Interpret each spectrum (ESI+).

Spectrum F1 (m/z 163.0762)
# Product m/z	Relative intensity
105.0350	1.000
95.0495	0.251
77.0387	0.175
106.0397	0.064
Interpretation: Tentative composition C10H11O2+. A better scan would help confirm this. Some main peaks are unassigned, so the spectrum may be mixed. Retention 395 s.

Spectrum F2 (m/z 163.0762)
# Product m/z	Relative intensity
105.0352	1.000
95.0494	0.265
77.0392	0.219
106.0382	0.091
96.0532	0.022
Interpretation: Tentative composition C10H11O2+. A better scan would help confirm this. Some main peaks are unassigned, so the spectrum may be mixed. Retention 402 s.

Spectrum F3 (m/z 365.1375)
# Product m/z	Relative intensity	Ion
365.1378	1.000	precursor
105.0339	0.170	C7H5O+
215.0240	0.052
163.0760	0.051	C10H11O2+
243.1000	0.040
197.0132	0.034
106.0374	0.028
179.0032	0.017
164.0791	0.013
160.9913	0.010
216.0290	0.008
198.0177	0.008
77.0384	0.007	C6H5+
95.0489	0.006
244.1049	0.006
255.0510	0.005
165.0823	0.005
Interpretation: [M+Na]+ of C20H22O5; best candidate, uncertain: Di(propylene glycol) dibenzoate, CC(COCC(C)OC(=O)c1ccccc1)OC(=O)c1ccccc1. (p = 0.55). Retention 404 s.
Possible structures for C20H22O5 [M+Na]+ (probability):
Di(propylene glycol) dibenzoate, CC(COCC(C)OC(=O)c1ccccc1)OC(=O)c1ccccc1 0.55
2-(2-benzoyloxypropoxy)propyl benzoate, CC(COC(=O)c1ccccc1)OCC(C)OC(=O)c1ccccc1 0.16
2-(1-benzoyloxypropan-2-yloxy)propyl benzoate, CC(COC(=O)c1ccccc1)OC(C)COC(=O)c1ccccc1 0.07
something else 0.22

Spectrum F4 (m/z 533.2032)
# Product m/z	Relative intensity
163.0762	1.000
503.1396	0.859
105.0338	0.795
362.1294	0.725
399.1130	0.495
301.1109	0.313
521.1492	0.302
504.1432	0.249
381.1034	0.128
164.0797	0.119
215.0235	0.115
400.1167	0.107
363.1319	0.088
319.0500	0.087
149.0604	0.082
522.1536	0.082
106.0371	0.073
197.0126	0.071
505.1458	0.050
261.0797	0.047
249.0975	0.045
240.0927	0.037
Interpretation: Tentative composition C26H26FN8O4+. This spectrum alone may not be enough to confirm it. (p = 0.72). Retention 408 s.
Possible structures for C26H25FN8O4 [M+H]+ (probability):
C#CCN(Cc1cc2c(=O)[nH]c(C)nc2cc1C)c1ccc(C(=O)NC(CCc2nn[nH]n2)C(=O)O)c(F)c1 0.50
something else 0.50

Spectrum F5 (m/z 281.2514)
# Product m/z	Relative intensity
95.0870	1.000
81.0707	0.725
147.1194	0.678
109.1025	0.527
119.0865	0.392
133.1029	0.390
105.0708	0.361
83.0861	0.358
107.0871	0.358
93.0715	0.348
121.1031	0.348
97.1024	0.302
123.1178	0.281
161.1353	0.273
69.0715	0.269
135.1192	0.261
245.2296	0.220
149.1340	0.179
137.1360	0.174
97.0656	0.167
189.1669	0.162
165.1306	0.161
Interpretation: Losses from the precursor: 2 H2O to 245.2296. By mass alone: 81.0707 C6H9+. No formula scored well. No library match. Retention 412 s.

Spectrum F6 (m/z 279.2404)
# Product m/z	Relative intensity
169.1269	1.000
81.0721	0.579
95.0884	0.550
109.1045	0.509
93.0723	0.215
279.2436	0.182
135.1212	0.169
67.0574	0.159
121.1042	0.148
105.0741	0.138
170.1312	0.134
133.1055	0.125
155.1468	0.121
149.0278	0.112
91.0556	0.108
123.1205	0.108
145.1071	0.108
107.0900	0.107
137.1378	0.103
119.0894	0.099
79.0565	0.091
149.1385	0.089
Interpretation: No formula scored well. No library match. Retention 422 s.

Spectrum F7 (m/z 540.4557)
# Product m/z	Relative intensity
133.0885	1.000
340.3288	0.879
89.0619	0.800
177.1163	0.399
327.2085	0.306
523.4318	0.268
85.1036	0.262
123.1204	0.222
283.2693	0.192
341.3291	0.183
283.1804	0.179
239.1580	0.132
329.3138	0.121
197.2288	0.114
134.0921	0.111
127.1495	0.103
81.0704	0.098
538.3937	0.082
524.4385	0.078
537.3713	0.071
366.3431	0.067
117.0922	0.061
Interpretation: Losses from the precursor: NH3 to 523.4318. By mass alone: 117.0922 C6H13O2+, 81.0704 C6H9+. No formula scored well. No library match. Retention 466 s.

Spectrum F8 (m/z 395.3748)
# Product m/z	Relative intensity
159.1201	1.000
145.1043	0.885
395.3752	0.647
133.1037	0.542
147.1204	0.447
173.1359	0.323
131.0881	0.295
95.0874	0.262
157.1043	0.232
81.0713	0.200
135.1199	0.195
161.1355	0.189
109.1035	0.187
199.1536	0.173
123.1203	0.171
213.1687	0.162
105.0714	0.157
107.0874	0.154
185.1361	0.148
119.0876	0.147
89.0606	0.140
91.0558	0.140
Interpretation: By mass alone: 89.0606 C4H9O2+. No formula scored well. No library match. Retention 467 s.

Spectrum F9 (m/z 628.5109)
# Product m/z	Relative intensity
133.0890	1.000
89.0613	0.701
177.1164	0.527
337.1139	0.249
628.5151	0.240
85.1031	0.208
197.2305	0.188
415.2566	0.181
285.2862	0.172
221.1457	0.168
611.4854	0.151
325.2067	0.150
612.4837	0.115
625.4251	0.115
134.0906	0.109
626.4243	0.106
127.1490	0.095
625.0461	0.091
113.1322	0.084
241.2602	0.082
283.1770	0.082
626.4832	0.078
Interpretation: Losses from the precursor: NH3 to 611.4854. By mass alone: 127.1490 C9H19+, 113.1322 C8H17+. No formula scored well. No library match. Retention 471 s.

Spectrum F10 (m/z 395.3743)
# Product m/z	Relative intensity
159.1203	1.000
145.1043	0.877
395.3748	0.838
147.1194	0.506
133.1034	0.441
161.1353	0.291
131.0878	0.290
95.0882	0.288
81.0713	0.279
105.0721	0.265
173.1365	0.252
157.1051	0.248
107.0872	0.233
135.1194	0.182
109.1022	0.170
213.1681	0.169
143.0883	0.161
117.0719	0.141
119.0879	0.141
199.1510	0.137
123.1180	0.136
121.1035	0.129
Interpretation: By mass alone: 123.1180 C9H15+, 109.1022 C8H13+. No formula scored well. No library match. Retention 472 s.

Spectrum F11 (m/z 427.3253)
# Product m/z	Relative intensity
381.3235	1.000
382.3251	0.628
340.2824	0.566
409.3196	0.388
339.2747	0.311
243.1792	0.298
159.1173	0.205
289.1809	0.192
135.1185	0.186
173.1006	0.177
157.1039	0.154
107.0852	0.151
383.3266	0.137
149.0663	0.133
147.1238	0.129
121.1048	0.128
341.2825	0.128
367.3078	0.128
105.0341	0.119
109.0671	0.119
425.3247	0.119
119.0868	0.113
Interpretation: By mass alone: 159.1173 C12H15+, 147.1238 C5H15N4O+, 107.0852 C8H11+. No formula scored well. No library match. Retention 487 s.

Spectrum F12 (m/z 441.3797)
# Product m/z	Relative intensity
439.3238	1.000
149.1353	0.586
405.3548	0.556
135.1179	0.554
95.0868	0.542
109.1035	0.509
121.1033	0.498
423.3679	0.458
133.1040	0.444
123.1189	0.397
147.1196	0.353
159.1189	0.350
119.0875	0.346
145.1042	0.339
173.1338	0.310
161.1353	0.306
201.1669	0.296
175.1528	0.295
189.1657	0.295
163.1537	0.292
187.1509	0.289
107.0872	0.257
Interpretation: Losses from the precursor: H2O to 423.3679. By mass alone: 135.1179 C10H15+, 95.0868 C7H11+. No formula scored well. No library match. Retention 501 s.

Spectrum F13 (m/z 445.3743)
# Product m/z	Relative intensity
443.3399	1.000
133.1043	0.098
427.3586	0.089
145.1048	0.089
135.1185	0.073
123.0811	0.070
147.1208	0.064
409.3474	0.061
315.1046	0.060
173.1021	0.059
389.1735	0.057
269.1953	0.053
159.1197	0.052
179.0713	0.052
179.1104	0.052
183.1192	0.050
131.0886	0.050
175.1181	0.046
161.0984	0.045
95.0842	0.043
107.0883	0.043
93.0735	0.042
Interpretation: By mass alone: 173.1021 C6H13N4O2+, 123.0811 C8H11O+. No formula scored well. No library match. Retention 516 s.

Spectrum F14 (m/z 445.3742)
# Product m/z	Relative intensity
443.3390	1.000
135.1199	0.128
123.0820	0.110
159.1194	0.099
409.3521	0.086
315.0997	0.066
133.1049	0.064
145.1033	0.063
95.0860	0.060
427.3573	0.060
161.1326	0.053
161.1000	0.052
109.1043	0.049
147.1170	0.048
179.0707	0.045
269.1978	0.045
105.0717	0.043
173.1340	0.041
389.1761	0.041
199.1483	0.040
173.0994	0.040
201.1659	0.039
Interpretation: By mass alone: 161.1326 C12H17+, 95.0860 C7H11+. No formula scored well. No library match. Retention 517 s.

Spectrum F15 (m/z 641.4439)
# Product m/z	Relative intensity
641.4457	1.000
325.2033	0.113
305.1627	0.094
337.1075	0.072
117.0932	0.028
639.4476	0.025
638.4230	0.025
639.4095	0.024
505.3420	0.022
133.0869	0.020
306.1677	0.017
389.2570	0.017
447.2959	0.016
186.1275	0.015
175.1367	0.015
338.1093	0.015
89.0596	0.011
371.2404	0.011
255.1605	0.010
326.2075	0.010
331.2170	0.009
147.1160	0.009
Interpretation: Tentative composition C39H61O7+. This spectrum alone may not be enough to confirm it. Retention 518 s.

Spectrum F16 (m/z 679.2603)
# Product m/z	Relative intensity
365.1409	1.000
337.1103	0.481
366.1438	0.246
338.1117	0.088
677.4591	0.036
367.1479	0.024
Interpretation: Tentative formulas, best first: C33H43O15+, score 0.53. Top candidate: [M+H]+ of C33H42O15. Under C33H43O15+: main product ions: 365.1409 C22H21O5+, 337.1103 C13H21O10+. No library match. Retention 521 s.

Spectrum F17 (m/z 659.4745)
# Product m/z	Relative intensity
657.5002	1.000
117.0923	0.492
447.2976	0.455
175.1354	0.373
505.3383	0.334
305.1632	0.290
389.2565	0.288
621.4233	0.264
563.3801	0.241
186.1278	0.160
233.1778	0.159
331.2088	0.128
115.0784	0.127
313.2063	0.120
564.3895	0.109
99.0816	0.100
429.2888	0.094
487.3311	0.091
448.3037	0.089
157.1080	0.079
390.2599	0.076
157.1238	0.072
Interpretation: By mass alone: 99.0816 C6H11O+. No formula scored well. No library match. Retention 529 s.

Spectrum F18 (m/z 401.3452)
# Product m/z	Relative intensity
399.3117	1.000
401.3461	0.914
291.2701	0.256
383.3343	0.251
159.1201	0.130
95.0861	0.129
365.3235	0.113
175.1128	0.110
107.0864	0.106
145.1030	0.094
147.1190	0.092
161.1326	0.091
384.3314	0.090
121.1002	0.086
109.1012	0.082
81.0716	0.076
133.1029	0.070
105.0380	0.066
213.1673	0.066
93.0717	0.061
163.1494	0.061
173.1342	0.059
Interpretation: Losses from the precursor: H2O to 383.3343, 2 H2O to 365.3235. By mass alone: 163.1494 C12H19+, 161.1326 C12H17+, 109.1012 C8H13+, 107.0864 C8H11+, 95.0861 C7H11+. No formula scored well. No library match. Retention 537 s.

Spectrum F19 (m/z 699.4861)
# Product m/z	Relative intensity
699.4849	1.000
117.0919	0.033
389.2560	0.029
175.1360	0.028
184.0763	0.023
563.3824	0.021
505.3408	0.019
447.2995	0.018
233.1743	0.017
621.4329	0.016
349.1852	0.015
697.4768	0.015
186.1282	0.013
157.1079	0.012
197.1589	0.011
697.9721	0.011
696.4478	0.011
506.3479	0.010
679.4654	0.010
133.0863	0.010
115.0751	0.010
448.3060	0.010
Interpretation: By mass alone: 117.0919 C6H13O2+. No formula scored well. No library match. Retention 542 s.

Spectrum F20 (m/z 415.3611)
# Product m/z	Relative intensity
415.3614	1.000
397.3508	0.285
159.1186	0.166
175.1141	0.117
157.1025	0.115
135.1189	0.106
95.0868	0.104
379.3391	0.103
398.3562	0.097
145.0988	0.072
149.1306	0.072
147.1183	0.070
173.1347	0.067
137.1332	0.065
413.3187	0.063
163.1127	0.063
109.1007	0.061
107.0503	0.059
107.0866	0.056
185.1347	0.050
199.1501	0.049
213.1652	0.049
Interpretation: Losses from the precursor: H2O to 397.3508, 2 H2O to 379.3391. By mass alone: 163.1127 C11H15O+, 137.1332 C10H17+, 107.0866 C8H11+, 107.0503 C7H7O+. No formula scored well. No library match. Retention 548 s.

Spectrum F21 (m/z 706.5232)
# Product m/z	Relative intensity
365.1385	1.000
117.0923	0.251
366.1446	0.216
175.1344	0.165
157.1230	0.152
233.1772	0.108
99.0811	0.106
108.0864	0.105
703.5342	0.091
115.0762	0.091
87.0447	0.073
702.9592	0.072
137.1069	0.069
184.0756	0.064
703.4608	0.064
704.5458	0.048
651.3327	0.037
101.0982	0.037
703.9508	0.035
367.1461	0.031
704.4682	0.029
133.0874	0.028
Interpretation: By mass alone: 157.1230 C9H17O2+, 137.1069 C8H13N2+, 115.0762 C6H11O2+, 99.0811 C6H11O+, 87.0447 C4H7O2+. No formula scored well. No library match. Retention 551 s.

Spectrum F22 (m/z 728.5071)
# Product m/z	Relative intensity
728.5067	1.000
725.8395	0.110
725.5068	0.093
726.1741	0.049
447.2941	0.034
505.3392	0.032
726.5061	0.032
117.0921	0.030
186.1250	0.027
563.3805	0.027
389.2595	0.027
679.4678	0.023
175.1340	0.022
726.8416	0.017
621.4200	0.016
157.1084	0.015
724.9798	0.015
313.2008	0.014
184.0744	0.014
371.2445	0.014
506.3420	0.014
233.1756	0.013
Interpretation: By mass alone: 117.0921 C6H13O2+. No formula scored well. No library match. Retention 551 s.

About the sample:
Source: Homo sapiens
MS platform: maXis
Study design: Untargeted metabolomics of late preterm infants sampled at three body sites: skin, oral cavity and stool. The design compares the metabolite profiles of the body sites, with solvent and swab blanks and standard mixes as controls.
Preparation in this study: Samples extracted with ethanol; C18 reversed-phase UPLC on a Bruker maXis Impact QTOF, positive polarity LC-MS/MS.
Clinical group: healthy late preterm infant
Method: C18 RP-UPLC maXis Impact positive mode
Material: oral cavity swab
Keywords: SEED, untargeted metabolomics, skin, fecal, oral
